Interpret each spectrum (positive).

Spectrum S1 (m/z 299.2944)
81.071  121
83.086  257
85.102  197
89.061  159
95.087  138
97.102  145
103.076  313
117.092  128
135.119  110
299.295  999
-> Ion formula probably C19H39O2+. The call may need more than this one scan. Observed at 392 s.

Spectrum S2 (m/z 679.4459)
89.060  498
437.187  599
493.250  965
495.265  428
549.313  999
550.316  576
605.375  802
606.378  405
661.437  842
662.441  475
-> Losses from the precursor: H2O to 661.437. By mass alone: 89.060 C4H9O2+. Possible markers: 89.060 (polyethylene glycol unit). No formula scored well. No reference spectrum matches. Observed at 396 s.

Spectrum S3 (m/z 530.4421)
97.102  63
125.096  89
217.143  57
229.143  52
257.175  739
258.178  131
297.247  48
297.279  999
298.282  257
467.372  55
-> Ion formula probably C30H60NO6+. Observed at 397 s.
Annotated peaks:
- 467.372 C28H51O5+ loss of C2H9NO
- 297.279 C19H37O2+
- 257.175 C14H25O4+
- 229.143 C12H21O4+
- 217.143 C11H21O4+
- 125.096 C8H13O+
- 97.102 C7H13+

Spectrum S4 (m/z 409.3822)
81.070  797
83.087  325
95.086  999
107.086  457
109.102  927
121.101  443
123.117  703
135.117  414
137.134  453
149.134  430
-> Candidate ion formulas, none certain: C30H49+ 0.59. If C30H49+: fragments: 135.117 C10H15+, 123.117 C9H15+, 121.101 C9H13+, 109.102 C8H13+, 107.086 C8H11+, 95.086 C7H11+, 81.070 C6H9+. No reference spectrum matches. Observed at 398 s.

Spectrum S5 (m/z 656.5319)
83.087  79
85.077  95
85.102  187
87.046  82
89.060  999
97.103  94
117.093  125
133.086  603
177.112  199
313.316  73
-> By mass alone: 133.086 C6H13O3+, 89.060 C4H9O2+, 85.102 C6H13+. Possible markers: 133.086 (polyethylene glycol unit), 89.060 (polyethylene glycol unit). No formula scored well. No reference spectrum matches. Observed at 404 s.

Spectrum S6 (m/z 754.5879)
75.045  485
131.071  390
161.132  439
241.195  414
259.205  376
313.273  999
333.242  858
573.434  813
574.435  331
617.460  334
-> By mass alone: 161.132 C12H17+, 131.071 C6H11O3+, 75.045 C3H7O2+. No formula scored well. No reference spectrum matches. Observed at 407 s.

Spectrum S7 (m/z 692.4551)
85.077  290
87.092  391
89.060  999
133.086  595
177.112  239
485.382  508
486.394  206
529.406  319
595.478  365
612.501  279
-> Ion formula probably C35H66NO12+. The call may need more than this one scan. Observed at 409 s.
Annotated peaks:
- 485.382 C28H53O6+
- 177.112 C8H17O4+
- 133.086 C6H13O3+
- 89.060 C4H9O2+
Ranked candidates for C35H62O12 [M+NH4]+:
- CCCCCCCCc1ccc(OCCOCCOCCOCCOCCOCCOCCOCCOCCOCCC(=O)O)cc1 8%
- CCCCCCCCc1ccc(OCCOCCOCCOCCOCCOCCOCCOCCOCCOCC(=O)OC)cc1 3%
- not listed 89%

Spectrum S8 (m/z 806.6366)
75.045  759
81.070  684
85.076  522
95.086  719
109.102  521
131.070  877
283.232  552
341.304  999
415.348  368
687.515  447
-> Likely formula C44H84O11 ([M+NH4]+, ion C44H88NO11+). Observed at 410 s.
Annotated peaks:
- 341.304 C21H41O3+
- 131.070 C6H11O3+
- 109.102 C8H13+
- 95.086 C7H11+
- 81.070 C6H9+
- 75.045 C3H7O2+

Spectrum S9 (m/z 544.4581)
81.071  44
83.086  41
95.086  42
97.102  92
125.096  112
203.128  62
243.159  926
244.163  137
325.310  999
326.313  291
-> Ion formula probably C31H62NO6+. Observed at 411 s.
Annotated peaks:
- 325.310 C21H41O2+
- 243.159 C13H23O4+
- 203.128 C10H19O4+
- 125.096 C8H13O+
- 97.102 C7H13+
- 95.086 C7H11+
- 83.086 C6H11+
- 81.071 C6H9+

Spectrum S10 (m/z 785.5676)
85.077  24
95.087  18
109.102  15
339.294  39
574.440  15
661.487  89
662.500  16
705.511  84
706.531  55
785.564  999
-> By mass alone: 85.077 C4H9N2+. No formula scored well. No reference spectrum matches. Observed at 412 s.

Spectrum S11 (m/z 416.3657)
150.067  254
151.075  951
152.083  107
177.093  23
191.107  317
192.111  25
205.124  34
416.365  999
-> Candidate ion formulas, none certain: C24H51NO2P+ 0.13. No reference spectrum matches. Observed at 414 s.

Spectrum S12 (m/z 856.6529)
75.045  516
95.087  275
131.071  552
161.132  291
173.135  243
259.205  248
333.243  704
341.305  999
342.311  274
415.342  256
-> By mass alone: 161.132 C12H17+, 131.071 C6H11O3+, 75.045 C3H7O2+. No formula scored well. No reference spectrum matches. Observed at 414 s.

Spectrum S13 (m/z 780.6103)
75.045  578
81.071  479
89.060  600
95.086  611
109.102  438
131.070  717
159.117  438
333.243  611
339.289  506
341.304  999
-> By mass alone: 159.117 C12H15+, 95.086 C7H11+, 89.060 C4H9O2+, 81.071 C6H9+, 75.045 C3H7O2+. Possible markers: 89.060 (polyethylene glycol unit). No formula scored well. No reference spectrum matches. Observed at 415 s.

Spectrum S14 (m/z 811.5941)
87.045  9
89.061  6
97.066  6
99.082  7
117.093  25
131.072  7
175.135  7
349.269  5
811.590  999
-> Ion formula probably C44H84NaO11+. Another ion of the same compound would help confirm this. Observed at 418 s.

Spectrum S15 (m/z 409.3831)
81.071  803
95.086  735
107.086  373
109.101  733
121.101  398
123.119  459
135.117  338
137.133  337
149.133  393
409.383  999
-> Likely formula C30H50O ([M+H-H2O]+, ion C30H49+). This scan alone may not settle the call. Observed at 418 s.
Annotated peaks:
- 409.383 C30H49+ precursor
- 149.133 C11H17+
- 137.133 C10H17+
- 135.117 C10H15+
- 121.101 C9H13+
- 109.101 C8H13+
- 107.086 C8H11+
- 95.086 C7H11+
- 81.071 C6H9+

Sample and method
Listed for the study as a whole: Homo sapiens, environmental samples
Acquired on: Orbitrap (Q-Exactive)
Preparation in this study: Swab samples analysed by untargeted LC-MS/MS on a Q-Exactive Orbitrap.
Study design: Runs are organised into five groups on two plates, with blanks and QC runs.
Sample: material: swab
